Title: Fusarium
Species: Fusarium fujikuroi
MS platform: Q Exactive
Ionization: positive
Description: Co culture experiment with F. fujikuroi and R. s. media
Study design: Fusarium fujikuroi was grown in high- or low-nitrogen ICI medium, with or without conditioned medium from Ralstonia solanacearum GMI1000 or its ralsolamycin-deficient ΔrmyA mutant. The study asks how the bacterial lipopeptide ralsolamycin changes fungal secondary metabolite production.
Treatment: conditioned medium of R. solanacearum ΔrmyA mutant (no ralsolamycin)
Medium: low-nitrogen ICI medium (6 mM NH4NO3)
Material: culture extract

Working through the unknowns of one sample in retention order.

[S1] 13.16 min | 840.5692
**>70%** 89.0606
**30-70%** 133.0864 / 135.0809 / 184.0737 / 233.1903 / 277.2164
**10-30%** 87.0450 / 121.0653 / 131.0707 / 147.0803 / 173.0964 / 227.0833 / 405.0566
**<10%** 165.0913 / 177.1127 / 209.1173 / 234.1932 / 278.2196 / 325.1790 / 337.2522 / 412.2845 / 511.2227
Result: By mass alone: 135.0809 C9H11O+, 133.0864 C6H13O3+, 131.0707 C6H11O3+, 121.0653 C8H9O+, 89.0606 C4H9O2+, 87.0450 C4H7O2+. Commonly read as 133.0864 (polyethylene glycol unit), 89.0606 (polyethylene glycol unit), though other structures fit.

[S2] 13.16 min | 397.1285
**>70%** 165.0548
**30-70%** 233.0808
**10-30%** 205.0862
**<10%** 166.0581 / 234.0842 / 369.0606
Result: Likely formula C22H20O7 ([M+H]+, ion C22H21O7+). Confidence 0.78.
Peaks: 165.0548 C9H9O3+; 205.0862 C12H13O3+; 233.0808 C13H13O4+
Ranked candidates for C22H20O7 [M+H]+: CC=CC1=CC2=CC(=O)C(C)(OC(=O)c3c(C)cc(O)cc3OC)C(=O)C2=CO1 (10%); none of these (90%)

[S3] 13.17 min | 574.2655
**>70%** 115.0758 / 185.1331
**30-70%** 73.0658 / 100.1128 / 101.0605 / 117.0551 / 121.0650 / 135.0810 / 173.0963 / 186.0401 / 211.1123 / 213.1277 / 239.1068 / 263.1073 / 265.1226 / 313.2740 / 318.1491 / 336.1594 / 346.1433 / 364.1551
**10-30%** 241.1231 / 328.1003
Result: Likely formula C30H39NO10 ([M+H]+, ion C30H40NO10+). Confidence 0.80.
Peaks: 73.0658 C4H9O+; 100.1128 C6H14N+; 101.0605 C5H9O2+; 115.0758 C6H11O2+; 117.0551 C5H9O3+; 121.0650 C8H9O+; 135.0810 C9H11O+; 173.0963 C12H13O+; 185.1331 C14H17+; 186.0401 C7H8NO5+; 211.1123 C15H15O+; 213.1277 C15H17O+; 239.1068 C16H15O2+; 241.1231 C16H17O2+; 263.1073 C18H15O2+; 265.1226 C18H17O2+; 318.1491 C21H20NO2+; 336.1594 C21H22NO3+; 346.1433 C19H22O6+•; 364.1551 C22H22NO4+

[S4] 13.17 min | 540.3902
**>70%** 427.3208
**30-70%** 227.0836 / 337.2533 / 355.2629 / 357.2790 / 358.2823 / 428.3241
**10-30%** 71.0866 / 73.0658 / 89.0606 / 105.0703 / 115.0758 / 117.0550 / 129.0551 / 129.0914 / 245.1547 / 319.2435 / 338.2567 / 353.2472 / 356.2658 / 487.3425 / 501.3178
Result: Likely formula C30H50O7 ([M+NH4]+, ion C30H54NO7+).

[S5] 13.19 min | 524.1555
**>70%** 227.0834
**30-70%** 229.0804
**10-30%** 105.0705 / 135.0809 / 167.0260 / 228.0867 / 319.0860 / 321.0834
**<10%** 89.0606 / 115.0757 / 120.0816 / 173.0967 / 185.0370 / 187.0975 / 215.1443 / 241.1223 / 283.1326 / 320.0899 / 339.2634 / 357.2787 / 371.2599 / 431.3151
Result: By mass alone: 135.0809 C9H11O+, 105.0705 C8H9+, 89.0606 C4H9O2+.

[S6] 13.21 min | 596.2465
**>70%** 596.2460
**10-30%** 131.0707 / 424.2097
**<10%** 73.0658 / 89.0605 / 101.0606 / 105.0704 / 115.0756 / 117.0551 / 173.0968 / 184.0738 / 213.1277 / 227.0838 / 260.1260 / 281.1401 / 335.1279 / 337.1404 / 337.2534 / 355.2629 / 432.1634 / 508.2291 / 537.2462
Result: Likely formula C30H39NO10 ([M+Na]+, ion C30H39NNaO10+). This ion alone may not settle the call. Confidence 0.74.
Peaks: 73.0658 C4H9O+; 89.0605 C4H9O2+; 101.0606 C5H9O2+; 105.0704 C8H9+; 115.0756 C6H11O2+; 117.0551 C5H9O3+; 131.0707 C6H11O3+; 173.0968 C12H13O+; 184.0738 C10H11NNaO+; 213.1277 C15H17O+; 260.1260 C13H19NNaO3+; 281.1401 C15H21O5+; 337.2534 C24H33O+; 424.2097 C23H31NNaO5+; 432.1634 C20H27NNaO8+; 537.2462 C29H38NaO8+ (CHNO2 lost); 596.2460 precursor

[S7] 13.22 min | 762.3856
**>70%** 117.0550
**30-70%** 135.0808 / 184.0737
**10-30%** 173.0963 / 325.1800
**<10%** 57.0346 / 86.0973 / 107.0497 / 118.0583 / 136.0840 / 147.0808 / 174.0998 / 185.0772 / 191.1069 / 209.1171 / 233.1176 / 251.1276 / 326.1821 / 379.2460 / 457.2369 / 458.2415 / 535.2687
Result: By mass alone: 135.0808 C9H11O+, 117.0550 C5H9O3+.

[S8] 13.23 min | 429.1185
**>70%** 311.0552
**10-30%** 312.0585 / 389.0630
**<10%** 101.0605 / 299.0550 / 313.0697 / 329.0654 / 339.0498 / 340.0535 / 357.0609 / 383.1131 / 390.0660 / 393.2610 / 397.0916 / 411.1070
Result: Best ion formula, uncertain: C22H21O9+. This ion alone may not settle the call. Confidence 0.52.
Peaks: 311.0552 C17H11O6+; 329.0654 C17H13O7+; 339.0498 C18H11O7+ (C4H10O2 lost)

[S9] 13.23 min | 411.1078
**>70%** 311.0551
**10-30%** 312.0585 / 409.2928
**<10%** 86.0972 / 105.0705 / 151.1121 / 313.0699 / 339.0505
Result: Candidate ion formulas, none certain: C19H19F3N2O3P+ (score 0.24, explains 79%).

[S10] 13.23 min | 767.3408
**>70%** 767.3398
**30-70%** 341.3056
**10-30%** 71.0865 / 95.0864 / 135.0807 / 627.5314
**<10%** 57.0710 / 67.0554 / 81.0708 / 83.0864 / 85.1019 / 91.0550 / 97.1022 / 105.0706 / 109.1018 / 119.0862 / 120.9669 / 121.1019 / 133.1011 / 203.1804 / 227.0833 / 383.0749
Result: By mass alone: 133.1011 C10H13+, 121.1019 C9H13+, 119.0862 C9H11+, 109.1018 C8H13+, 105.0706 C8H9+, 97.1022 C7H13+, 95.0864 C7H11+, 91.0550 C7H7+, 85.1019 C6H13+, 83.0864 C6H11+, 81.0708 C6H9+, 71.0865 C5H11+. Commonly read as 91.0550 (benzyl or tropylium), though other structures fit.

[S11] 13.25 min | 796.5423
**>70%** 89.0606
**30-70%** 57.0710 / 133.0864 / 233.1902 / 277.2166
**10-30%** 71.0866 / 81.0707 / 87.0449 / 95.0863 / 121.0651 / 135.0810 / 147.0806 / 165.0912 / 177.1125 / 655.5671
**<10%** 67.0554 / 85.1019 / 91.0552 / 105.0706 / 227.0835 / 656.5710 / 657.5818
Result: [M+NH4]+ of C40H74O14; a weak lead is CCCCCCCCc1ccc(OCCOCCOCCOCCOCCOCCOCCOCCOCCOCCOCCOCCOCCO)cc1 or something close to it. Confidence 0.51.
Peaks: 57.0710 C4H9+; 67.0554 C5H7+; 71.0866 C5H11+; 81.0707 C6H9+; 85.1019 C6H13+; 87.0449 C4H7O2+; 89.0606 C4H9O2+; 91.0552 C7H7+; 95.0863 C7H11+; 105.0706 C8H9+; 121.0651 C8H9O+; 133.0864 C6H13O3+; 135.0810 C9H11O+; 147.0806 C10H11O+; 165.0912 C10H13O2+; 177.1125 C8H17O4+; 233.1902 C16H25O+; 277.2166 C18H29O2+
Ranked candidates for C40H74O14 [M+NH4]+: CCCCCCCCc1ccc(OCCOCCOCCOCCOCCOCCOCCOCCOCCOCCOCCOCCOCCO)cc1 (14%); Triton X-100.13, CC(C)(C)CC(C)(C)c1ccc(OCCOCCOCCOCCOCCOCCOCCOCCOCCOCCOCCOCCOCCO)cc1 (9%); none of these (77%)

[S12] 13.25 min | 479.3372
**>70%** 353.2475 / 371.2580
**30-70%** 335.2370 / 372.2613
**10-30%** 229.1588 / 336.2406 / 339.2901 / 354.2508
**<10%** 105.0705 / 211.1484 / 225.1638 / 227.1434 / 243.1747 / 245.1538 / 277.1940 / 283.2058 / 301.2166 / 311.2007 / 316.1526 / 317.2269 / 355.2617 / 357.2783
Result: Likely formula C28H46O6 ([M+H]+, ion C28H47O6+). Some main peaks are unassigned, so the spectrum may be mixed.

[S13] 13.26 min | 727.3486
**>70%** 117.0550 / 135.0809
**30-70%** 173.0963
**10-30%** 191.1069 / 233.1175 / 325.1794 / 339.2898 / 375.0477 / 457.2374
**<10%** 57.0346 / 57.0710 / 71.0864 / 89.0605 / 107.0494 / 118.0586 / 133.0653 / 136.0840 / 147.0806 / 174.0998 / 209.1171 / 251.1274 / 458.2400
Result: By mass alone: 135.0809 C9H11O+, 117.0550 C5H9O3+, 107.0494 C7H7O+, 89.0605 C4H9O2+.

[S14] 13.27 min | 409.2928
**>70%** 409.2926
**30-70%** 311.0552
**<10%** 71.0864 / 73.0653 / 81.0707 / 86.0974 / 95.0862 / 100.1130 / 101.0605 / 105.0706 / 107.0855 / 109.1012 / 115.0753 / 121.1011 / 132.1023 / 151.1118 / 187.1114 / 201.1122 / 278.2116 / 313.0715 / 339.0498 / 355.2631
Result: By mass alone: 132.1023 C6H14NO2+, 105.0706 C8H9+, 100.1130 C6H14N+, 86.0974 C5H12N+.

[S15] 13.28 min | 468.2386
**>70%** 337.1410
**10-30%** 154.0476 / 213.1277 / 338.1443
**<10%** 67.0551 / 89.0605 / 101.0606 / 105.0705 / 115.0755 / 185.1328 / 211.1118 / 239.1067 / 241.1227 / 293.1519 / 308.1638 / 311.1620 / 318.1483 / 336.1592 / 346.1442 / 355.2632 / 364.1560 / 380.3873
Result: Best ion formula, uncertain: C27H34NO6+. This ion alone may not settle the call.

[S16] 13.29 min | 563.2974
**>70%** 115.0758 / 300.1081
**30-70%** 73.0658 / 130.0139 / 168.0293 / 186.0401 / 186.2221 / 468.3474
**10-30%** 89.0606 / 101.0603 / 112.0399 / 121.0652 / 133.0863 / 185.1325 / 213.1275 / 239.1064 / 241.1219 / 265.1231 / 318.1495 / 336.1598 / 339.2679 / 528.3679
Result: Best ion formula, uncertain: C29H43N2O9+. This ion alone may not settle the call. Confidence 0.54.
Peaks: 73.0658 C4H9O+; 89.0606 C4H9O2+; 101.0603 C5H9O2+; 112.0399 C5H6NO2+; 115.0758 C6H11O2+; 121.0652 C8H9O+; 130.0139 C4H4NO4+; 133.0863 C6H13O3+; 168.0293 C7H6NO4+; 185.1325 C14H17+; 186.0401 C7H8NO5+; 186.2221 C12H28N+; 213.1275 C15H17O+; 239.1064 C16H15O2+; 265.1231 C18H17O2+; 300.1081 C13H18NO7+

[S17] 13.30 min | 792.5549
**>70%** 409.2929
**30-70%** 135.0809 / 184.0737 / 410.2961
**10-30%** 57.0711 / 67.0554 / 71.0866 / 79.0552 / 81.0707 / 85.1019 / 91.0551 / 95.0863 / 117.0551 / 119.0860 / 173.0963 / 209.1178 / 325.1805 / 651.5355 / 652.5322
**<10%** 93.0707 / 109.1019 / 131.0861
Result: The ion is C45H79NO8P+. Confidence 0.93.
Peaks: 57.0711 C4H9+; 67.0554 C5H7+; 71.0866 C5H11+; 79.0552 C6H7+; 81.0707 C6H9+; 85.1019 C6H13+; 91.0551 C7H7+; 93.0707 C7H9+; 95.0863 C7H11+; 109.1019 C8H13+; 117.0551 C5H9O3+; 119.0860 C9H11+; 131.0861 C10H11+; 135.0809 C9H11O+; 173.0963 C12H13O+; 184.0737 C5H15NO4P+; 209.1178 C12H17O3+; 325.1805 C21H25O3+

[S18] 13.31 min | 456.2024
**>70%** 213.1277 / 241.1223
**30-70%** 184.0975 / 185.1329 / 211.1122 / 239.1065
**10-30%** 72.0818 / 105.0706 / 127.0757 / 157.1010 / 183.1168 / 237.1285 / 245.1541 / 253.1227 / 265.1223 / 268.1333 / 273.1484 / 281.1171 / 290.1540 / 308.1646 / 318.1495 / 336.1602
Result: Losses from the precursor: C8H13NO5 to 253.1227. Candidate ion formulas, none certain: C25H30NO7+ (score 0.65, explains 96%). If C25H30NO7+: peaks explained: 336.1602 C21H22NO3+, 318.1495 C21H20NO2+, 308.1646 C20H22NO2+, 290.1540 C20H20NO+, 281.1171 C18H17O3+, 273.1484 C17H21O3+, 268.1333 C17H18NO2+, 265.1223 C18H17O2+, 253.1227 C17H17O2+, 245.1541 C16H21O2+, 241.1223 C16H17O2+, 239.1065 C16H15O2+, 237.1285 C17H17O+, 213.1277 C15H17O+, 211.1122 C15H15O+, 185.1329 C14H17+, 184.0975 C9H14NO3+, 183.1168 C14H15+, 157.1010 C12H13+, 127.0757 C7H11O2+, 105.0706 C8H9+, 72.0818 C4H10N+.

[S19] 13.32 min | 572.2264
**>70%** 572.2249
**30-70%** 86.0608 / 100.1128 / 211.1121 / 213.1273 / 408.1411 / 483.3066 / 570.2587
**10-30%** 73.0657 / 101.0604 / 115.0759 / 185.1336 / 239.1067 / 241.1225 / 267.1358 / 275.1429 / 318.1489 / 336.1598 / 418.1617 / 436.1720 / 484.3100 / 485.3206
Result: By mass alone: 115.0759 C6H11O2+, 101.0604 C5H9O2+, 100.1128 C6H14N+, 86.0608 C4H8NO+, 73.0657 C4H9O+.

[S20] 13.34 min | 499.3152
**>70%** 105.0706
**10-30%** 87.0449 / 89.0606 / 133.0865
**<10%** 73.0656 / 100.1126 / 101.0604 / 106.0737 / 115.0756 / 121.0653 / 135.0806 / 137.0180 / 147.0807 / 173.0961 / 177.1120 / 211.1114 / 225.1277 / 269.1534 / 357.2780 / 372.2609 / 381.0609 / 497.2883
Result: By mass alone: 133.0865 C6H13O3+, 121.0653 C8H9O+, 105.0706 C8H9+, 89.0606 C4H9O2+, 87.0449 C4H7O2+. Commonly read as 133.0865 (polyethylene glycol unit), 89.0606 (polyethylene glycol unit), though other structures fit.

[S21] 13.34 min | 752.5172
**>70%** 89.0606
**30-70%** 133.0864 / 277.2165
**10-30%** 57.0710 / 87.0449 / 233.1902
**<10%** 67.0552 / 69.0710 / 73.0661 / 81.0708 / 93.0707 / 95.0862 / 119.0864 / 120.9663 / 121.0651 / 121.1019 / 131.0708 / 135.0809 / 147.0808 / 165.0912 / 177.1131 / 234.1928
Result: Likely CC(C)(C)CC(C)(C)c1ccc(OCCOCCOCCOCCOCCOCCOCCOCCOCCOCCOCCOCCO)cc1 (C38H70O13, [M+NH4]+). Likely class: Benzene and substituted derivatives. Confidence 0.73.
Peaks: 57.0710 C4H9+ (piece *C(C)(C)C); 67.0552 C5H7+; 69.0710 C5H9+; 81.0708 C6H9+; 87.0449 C4H7O2+; 89.0606 C4H9O2+ (piece *CCOCCO); 93.0707 C7H9+; 95.0862 C7H11+; 119.0864 C9H11+; 121.0651 C8H9O+; 121.1019 C9H13+; 131.0708 C6H11O3+; 133.0864 C6H13O3+ (piece *CCOCCOCCO); 135.0809 C9H11O+; 147.0808 C10H11O+; 165.0912 C10H13O2+; 177.1131 C8H17O4+ (piece *CCOCCOCCOCCO); 233.1902 C16H25O+ (piece *CCOc1ccc(C(C)(C)CC(C)(C)C)cc1); 277.2165 C18H29O2+ (piece *CCOCCOc1ccc(C(C)(C)CC(C)(C)C)cc1)
Ranked candidates for C38H70O13 [M+NH4]+: CC(C)(C)CC(C)(C)c1ccc(OCCOCCOCCOCCOCCOCCOCCOCCOCCOCCOCCOCCO)cc1 (73%); CCCCCCCCc1ccc(OCCOCCOCCOCCOCCOCCOCCOCCOCCOCCOCCOCCO)cc1 (4%); none of these (23%)

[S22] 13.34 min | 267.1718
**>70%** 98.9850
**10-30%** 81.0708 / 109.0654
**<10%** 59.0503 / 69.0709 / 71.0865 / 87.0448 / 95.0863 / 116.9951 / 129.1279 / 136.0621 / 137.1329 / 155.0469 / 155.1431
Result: Candidate ion formulas, none certain: C12H28O4P+ (score 0.72, explains 81%); C14H28KO2+ (score 0.09, explains 81%); C17H24NaO+ (score 0.09, explains 75%). Top candidate: [M+H]+ of C12H27O4P. If C12H28O4P+: fragments: 155.0469 C4H12O4P+, 137.1329 C10H17+, 129.1279 C8H17O+, 109.0654 C7H9O+, 98.9850 H4O4P+, 95.0863 C7H11+, 81.0708 C6H9+, 71.0865 C5H11+.
